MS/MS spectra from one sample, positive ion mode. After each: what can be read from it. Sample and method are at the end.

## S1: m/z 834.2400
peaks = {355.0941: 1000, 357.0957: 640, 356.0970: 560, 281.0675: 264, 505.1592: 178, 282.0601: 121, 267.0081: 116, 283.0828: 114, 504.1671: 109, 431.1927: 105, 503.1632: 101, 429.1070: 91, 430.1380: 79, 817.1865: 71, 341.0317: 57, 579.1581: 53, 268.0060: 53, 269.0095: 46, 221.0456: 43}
Reads as siloxane background ion. This scan alone may not settle the call. (p = 0.93). Observed at 3866 s.

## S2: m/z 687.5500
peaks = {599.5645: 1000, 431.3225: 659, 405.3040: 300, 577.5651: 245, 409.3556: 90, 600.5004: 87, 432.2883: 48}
The ion is C41H76NaO6+. This scan alone may not settle the call. Observed at 3855 s.

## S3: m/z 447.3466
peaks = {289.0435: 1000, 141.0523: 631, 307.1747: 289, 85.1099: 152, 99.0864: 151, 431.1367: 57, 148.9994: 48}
Best ion formula, uncertain: C28H47O4+. This scan alone may not settle the call. Some main peaks are unassigned, so the spectrum may be mixed. Observed at 3868 s.

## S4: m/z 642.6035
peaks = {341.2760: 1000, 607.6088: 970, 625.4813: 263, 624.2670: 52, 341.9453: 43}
Best ion formula, uncertain: C39H80NO5+. Some main peaks are unassigned, so the spectrum may be mixed. Observed at 3871 s.

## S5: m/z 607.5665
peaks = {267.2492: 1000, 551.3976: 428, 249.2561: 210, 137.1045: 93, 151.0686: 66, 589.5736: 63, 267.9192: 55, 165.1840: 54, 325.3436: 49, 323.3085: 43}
The ion is C39H75O4+. This scan alone may not settle the call. Observed at 3871 s.

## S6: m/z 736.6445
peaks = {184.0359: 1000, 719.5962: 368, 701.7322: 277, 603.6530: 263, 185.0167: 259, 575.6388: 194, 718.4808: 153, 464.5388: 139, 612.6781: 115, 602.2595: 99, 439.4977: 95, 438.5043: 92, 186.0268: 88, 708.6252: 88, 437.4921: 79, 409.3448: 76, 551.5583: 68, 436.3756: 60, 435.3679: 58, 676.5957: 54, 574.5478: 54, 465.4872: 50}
Best ion formula, uncertain: C45H86NO6+. This scan alone may not settle the call. Observed at 3865 s.

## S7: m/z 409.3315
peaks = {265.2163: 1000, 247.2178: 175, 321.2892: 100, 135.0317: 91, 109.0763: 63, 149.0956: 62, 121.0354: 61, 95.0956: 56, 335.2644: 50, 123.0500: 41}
Best ion formula, uncertain: C25H45O4+. Observed at 3857 s.
Peak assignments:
265.2163: C17H29O2+
149.0956: C10H13O+

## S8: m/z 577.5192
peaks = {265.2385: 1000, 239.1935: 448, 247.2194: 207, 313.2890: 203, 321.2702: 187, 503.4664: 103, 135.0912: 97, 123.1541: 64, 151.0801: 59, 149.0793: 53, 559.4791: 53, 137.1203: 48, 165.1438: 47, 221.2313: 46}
The ion is C37H69O4+. This scan alone may not settle the call. Observed at 3855 s.

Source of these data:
Sample origin: Mus musculus
Mass spectrometer: LTQ Orbitrap Velos
Run details: material: lung; method: lipidomics LC-MS/MS positive mode, LTQ Orbitrap Velos; time: 1 days
Dataset: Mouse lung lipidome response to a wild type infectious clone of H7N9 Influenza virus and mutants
